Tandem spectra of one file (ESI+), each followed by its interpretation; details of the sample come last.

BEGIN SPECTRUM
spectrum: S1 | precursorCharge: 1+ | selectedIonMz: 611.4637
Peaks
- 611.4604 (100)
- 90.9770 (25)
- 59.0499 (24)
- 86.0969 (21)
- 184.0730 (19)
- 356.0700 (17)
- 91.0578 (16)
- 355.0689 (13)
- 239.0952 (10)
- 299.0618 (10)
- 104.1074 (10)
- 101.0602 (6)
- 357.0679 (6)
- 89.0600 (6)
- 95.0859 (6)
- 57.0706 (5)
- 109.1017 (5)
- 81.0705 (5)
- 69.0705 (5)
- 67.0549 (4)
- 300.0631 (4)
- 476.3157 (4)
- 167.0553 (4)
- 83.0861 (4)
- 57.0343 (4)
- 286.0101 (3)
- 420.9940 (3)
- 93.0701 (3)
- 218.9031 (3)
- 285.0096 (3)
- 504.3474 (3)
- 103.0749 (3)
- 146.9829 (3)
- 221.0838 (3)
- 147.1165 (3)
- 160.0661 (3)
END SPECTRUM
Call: Fragments with one fitting formula: 109.1017 C8H13+, 104.1074 C5H14NO+, 101.0602 C5H9O2+, 95.0859 C7H11+, 93.0701 C7H9+, 89.0600 C4H9O2+, 86.0969 C5H12N+, 83.0861 C6H11+, 81.0705 C6H9+, 69.0705 C5H9+, 67.0549 C5H7+. Commonly read as 104.1074 (choline), 89.0600 (polyethylene glycol unit), though other structures fit. Formula: undetermined. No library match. RT = 3952 s

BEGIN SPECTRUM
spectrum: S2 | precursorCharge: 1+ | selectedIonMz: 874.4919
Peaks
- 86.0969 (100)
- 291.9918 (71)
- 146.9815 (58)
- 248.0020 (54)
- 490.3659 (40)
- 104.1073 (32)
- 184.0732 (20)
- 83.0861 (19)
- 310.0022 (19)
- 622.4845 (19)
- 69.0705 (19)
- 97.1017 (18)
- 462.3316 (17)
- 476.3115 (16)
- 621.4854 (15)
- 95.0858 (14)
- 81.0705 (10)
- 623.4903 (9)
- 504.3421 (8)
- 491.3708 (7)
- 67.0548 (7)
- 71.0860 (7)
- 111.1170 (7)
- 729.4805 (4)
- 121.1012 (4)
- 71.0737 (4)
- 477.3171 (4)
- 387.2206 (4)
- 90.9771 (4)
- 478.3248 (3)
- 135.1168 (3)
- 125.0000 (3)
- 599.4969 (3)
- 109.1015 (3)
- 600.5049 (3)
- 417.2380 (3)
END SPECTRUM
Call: Fragments with one fitting formula: 111.1170 C8H15+, 104.1073 C5H14NO+, 97.1017 C7H13+, 95.0858 C7H11+, 86.0969 C5H12N+, 83.0861 C6H11+, 81.0705 C6H9+, 71.0860 C5H11+, 69.0705 C5H9+, 67.0548 C5H7+. Commonly read as 104.1073 (choline), though other structures fit. Formula: undetermined. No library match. RT = 3956 s

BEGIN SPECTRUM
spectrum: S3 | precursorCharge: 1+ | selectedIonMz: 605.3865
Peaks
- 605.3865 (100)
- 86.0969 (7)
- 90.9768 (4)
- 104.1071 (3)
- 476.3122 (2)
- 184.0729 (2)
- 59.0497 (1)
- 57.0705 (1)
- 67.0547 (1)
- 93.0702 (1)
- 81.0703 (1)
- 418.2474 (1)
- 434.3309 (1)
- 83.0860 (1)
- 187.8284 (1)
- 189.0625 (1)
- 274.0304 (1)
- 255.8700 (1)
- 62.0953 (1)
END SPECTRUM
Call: Fragments with one fitting formula: 104.1071 C5H14NO+, 93.0702 C7H9+, 86.0969 C5H12N+, 83.0860 C6H11+, 81.0703 C6H9+, 67.0547 C5H7+, 59.0497 C3H7O+, 57.0705 C4H9+. Commonly read as 104.1071 (choline), though other structures fit. Formula: undetermined. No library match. RT = 3956 s

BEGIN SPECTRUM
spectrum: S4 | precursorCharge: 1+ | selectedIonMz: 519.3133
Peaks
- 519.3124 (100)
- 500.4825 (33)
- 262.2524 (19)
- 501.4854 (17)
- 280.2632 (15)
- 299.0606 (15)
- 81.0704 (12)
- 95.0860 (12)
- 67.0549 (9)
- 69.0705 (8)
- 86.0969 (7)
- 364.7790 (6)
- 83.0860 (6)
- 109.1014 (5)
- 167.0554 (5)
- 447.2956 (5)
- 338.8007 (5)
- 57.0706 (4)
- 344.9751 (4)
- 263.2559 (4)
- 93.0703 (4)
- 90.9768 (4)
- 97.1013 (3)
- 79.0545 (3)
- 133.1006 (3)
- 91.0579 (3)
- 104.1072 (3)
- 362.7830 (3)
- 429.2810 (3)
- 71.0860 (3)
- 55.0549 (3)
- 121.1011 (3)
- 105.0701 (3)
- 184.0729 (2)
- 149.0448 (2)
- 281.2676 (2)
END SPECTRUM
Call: Fragments with one fitting formula: 149.0448 C5H9O5+, 121.1011 C9H13+, 109.1014 C8H13+, 105.0701 C8H9+, 104.1072 C5H14NO+, 97.1013 C7H13+, 95.0860 C7H11+, 93.0703 C7H9+, 86.0969 C5H12N+, 83.0860 C6H11+, 81.0704 C6H9+, 79.0545 C6H7+, 71.0860 C5H11+, 69.0705 C5H9+, 67.0549 C5H7+, 55.0549 C4H7+. Formula: undetermined. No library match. RT = 3957 s

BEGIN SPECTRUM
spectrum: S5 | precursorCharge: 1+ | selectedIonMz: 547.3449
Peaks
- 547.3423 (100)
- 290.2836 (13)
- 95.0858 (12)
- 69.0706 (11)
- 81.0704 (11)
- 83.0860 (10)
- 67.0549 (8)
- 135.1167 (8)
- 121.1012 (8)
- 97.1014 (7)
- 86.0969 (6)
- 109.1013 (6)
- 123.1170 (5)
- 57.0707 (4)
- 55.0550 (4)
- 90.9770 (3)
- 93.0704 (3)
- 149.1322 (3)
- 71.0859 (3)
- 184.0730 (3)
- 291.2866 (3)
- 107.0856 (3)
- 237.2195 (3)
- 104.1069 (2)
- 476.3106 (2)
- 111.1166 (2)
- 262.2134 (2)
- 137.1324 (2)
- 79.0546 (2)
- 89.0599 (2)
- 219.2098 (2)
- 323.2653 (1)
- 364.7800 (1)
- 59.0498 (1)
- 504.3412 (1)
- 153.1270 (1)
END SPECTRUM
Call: Fragments with one fitting formula: 123.1170 C9H15+, 121.1012 C9H13+, 109.1013 C8H13+, 107.0856 C8H11+, 104.1069 C5H14NO+, 97.1014 C7H13+, 95.0858 C7H11+, 93.0704 C7H9+, 89.0599 C4H9O2+, 86.0969 C5H12N+, 83.0860 C6H11+, 81.0704 C6H9+, 79.0546 C6H7+, 71.0859 C5H11+, 69.0706 C5H9+, 67.0549 C5H7+, 59.0498 C3H7O+. Commonly read as 104.1069 (choline), though other structures fit. Formula: undetermined. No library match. RT = 3957 s

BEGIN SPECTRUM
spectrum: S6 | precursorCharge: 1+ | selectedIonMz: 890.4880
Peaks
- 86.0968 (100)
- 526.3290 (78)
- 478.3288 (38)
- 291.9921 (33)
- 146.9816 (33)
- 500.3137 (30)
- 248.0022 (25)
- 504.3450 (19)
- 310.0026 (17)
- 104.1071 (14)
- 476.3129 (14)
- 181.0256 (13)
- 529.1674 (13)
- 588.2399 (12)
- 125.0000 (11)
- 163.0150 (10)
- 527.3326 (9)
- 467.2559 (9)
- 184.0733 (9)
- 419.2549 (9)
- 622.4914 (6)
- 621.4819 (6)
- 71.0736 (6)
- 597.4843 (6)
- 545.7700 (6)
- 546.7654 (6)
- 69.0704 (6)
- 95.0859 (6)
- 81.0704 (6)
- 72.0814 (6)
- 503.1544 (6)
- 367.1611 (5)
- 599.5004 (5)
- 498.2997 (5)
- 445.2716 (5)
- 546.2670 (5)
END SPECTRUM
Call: Fragments with one fitting formula: 104.1071 C5H14NO+, 95.0859 C7H11+, 86.0968 C5H12N+, 81.0704 C6H9+, 72.0814 C4H10N+, 69.0704 C5H9+. Formula: undetermined. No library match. RT = 3958 s

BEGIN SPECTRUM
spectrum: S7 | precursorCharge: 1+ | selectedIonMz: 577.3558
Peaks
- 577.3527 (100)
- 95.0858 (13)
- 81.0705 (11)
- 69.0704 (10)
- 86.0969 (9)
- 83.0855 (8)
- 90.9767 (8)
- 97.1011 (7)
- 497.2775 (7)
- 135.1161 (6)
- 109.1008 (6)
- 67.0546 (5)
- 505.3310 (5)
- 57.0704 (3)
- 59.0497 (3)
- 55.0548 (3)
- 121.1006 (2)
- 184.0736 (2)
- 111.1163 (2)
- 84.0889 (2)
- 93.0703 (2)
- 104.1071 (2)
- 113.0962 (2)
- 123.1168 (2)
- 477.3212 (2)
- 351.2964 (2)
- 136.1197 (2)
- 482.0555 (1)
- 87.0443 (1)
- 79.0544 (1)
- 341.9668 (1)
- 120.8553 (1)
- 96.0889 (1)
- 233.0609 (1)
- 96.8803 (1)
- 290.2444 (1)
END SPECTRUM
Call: Fragments with one fitting formula: 123.1168 C9H15+, 113.0962 C7H13O+, 104.1071 C5H14NO+, 97.1011 C7H13+, 95.0858 C7H11+, 93.0703 C7H9+, 87.0443 C4H7O2+, 86.0969 C5H12N+, 83.0855 C6H11+, 81.0705 C6H9+, 79.0544 C6H7+, 69.0704 C5H9+, 67.0546 C5H7+, 59.0497 C3H7O+, 57.0704 C4H9+, 55.0548 C4H7+. Formula: undetermined. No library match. RT = 3958 s

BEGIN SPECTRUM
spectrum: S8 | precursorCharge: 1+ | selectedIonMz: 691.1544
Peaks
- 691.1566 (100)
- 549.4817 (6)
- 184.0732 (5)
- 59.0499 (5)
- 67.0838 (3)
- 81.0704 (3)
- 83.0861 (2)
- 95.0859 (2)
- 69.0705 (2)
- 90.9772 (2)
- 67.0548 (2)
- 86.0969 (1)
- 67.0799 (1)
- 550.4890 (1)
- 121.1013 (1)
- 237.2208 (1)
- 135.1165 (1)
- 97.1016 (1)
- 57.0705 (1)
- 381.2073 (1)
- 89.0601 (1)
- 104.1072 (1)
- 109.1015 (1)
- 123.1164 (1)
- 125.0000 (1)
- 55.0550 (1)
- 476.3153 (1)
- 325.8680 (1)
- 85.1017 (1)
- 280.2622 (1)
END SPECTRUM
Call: Fragments with one fitting formula: 121.1013 C9H13+, 109.1015 C8H13+, 104.1072 C5H14NO+, 97.1016 C7H13+, 95.0859 C7H11+, 89.0601 C4H9O2+, 86.0969 C5H12N+, 85.1017 C6H13+, 83.0861 C6H11+, 81.0704 C6H9+, 69.0705 C5H9+, 67.0548 C5H7+, 57.0705 C4H9+. Formula: undetermined. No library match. RT = 3960 s

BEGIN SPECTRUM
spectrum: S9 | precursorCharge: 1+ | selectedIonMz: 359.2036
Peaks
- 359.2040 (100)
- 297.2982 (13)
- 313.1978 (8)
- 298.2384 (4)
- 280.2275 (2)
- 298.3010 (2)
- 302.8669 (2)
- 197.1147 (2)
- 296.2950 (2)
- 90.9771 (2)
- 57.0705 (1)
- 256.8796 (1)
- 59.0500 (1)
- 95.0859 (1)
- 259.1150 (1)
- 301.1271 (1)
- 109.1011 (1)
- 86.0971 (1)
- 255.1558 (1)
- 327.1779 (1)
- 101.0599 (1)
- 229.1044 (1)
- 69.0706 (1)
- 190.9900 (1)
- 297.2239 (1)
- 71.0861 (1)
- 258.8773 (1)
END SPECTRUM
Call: Fragments with one fitting formula: 109.1011 C8H13+, 95.0859 C7H11+, 57.0705 C4H9+. Formula: undetermined. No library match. RT = 3961 s

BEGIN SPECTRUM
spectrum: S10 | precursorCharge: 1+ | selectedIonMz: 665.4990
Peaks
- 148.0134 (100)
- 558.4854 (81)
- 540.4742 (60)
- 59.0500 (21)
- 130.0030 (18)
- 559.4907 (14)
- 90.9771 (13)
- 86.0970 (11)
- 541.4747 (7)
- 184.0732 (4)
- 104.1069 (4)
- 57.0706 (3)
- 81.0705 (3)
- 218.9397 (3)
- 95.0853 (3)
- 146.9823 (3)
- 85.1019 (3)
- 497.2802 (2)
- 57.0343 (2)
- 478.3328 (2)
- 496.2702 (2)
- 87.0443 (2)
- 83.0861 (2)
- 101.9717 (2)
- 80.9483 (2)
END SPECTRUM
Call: The ion is C36H71N2NaO5P+. This ion alone may not settle the call. RT = 3974 s

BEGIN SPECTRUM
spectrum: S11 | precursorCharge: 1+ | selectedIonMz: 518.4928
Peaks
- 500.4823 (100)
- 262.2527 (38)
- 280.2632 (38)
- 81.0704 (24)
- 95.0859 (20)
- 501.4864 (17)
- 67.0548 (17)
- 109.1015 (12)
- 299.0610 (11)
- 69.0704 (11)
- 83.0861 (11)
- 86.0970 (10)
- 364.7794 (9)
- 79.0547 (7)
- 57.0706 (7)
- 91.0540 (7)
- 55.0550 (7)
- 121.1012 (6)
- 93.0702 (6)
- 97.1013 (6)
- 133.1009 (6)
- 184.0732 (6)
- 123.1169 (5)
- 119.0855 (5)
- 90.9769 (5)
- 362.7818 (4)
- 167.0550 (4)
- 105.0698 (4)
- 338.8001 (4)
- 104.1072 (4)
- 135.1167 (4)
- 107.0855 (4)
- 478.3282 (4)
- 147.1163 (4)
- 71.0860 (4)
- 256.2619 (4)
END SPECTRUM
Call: The ion is C34H64NO2+. RT = 3978 s

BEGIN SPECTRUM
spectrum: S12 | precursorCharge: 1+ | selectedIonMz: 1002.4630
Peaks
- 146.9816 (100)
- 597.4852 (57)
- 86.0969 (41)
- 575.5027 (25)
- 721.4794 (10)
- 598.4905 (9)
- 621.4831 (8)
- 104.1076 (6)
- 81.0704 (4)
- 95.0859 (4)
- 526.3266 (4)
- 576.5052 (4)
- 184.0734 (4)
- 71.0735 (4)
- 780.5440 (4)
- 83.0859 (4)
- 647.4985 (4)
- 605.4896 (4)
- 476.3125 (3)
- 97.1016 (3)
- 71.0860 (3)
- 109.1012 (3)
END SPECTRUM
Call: Fragments with one fitting formula: 104.1076 C5H14NO+, 86.0969 C5H12N+. Formula: undetermined. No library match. RT = 3978 s

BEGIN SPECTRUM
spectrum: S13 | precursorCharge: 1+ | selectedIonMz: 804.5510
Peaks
- 146.9817 (100) [C2H5NaO4P+]
- 621.4844 (87)
- 86.0969 (47) [C5H12N+]
- 622.4876 (15)
- 313.2728 (10)
- 599.5042 (10)
- 184.0732 (6)
- 95.0859 (5) [C7H11+]
- 81.0704 (5) [C6H9+]
- 71.0735 (5)
- 526.3289 (4) [C26H50NNaO6P+]
- 489.2382 (4) [C25H39NaO6P+]
- 67.0549 (4)
- 478.3277 (3)
- 57.0707 (3)
- 109.1017 (3)
- 476.3125 (3)
- 83.0859 (3)
- 745.4717 (3)
- 441.2360 (3)
- 71.0860 (3)
- 504.3464 (3)
- 91.0544 (2)
- 69.0703 (2)
- 124.9998 (2)
- 119.0855 (2)
- 93.0702 (2)
- 97.1017 (2)
- 339.2910 (2)
- 121.1012 (2)
END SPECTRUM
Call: Tentatively the lipid PC 36:4 (C44H80NO8P, [M+Na]+). RT = 3978 s

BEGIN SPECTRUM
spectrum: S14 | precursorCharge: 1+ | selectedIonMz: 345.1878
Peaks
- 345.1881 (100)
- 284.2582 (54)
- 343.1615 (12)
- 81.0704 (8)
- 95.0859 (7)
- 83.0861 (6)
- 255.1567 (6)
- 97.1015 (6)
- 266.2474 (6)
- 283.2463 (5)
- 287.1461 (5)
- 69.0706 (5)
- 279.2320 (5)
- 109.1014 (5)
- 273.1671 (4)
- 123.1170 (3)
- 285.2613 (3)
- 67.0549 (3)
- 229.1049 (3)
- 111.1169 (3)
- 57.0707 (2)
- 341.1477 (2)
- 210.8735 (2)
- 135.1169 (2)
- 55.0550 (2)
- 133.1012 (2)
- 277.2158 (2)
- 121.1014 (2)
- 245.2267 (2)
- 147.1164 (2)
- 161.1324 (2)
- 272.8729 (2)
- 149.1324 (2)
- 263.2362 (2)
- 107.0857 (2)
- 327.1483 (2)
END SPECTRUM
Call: Fragments with one fitting formula: 123.1170 C9H15+, 111.1169 C8H15+, 109.1014 C8H13+, 97.1015 C7H13+, 95.0859 C7H11+, 83.0861 C6H11+, 81.0704 C6H9+, 69.0706 C5H9+, 67.0549 C5H7+. Formula: undetermined. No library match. RT = 3979 s

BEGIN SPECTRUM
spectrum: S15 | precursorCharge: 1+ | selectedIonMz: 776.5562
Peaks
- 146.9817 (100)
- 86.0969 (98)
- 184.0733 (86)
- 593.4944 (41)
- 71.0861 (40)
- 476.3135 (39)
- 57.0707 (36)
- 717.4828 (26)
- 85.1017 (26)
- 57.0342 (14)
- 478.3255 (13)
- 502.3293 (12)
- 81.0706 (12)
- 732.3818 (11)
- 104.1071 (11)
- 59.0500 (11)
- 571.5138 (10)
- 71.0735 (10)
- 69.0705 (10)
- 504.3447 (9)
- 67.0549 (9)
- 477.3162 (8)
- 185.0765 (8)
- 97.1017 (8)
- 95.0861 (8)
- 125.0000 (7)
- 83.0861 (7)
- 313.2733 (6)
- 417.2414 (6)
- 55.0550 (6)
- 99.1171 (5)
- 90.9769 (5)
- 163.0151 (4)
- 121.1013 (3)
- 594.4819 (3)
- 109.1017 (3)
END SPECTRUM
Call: Fragments with one fitting formula: 104.1071 C5H14NO+, 99.1171 C7H15+, 97.1017 C7H13+, 95.0861 C7H11+, 86.0969 C5H12N+, 85.1017 C6H13+, 83.0861 C6H11+, 81.0706 C6H9+, 71.0861 C5H11+, 69.0705 C5H9+, 67.0549 C5H7+. Formula: undetermined. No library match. RT = 3981 s

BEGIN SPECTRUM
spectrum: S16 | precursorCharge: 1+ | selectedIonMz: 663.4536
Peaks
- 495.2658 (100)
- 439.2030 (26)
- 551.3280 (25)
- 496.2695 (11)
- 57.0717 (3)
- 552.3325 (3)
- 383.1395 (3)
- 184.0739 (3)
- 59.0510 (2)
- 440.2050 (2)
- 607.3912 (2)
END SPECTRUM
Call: [M+H]+ of C42H63O4P, probably Tris(2,4-di-tert-butylphenyl)phosphate, CC(C)(C)c1ccc(OP(=O)(Oc2ccc(C(C)(C)C)cc2C(C)(C)C)Oc2ccc(C(C)(C)C)cc2C(C)(C)C)c(C(C)(C)C)c1. RT = 3981 s

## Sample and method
Species: Vulcanidas insolatus
MS platform: Q Exactive
Preparation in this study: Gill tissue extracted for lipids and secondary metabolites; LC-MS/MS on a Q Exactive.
Material: gill tissue
Study: Bathymodiolus comp
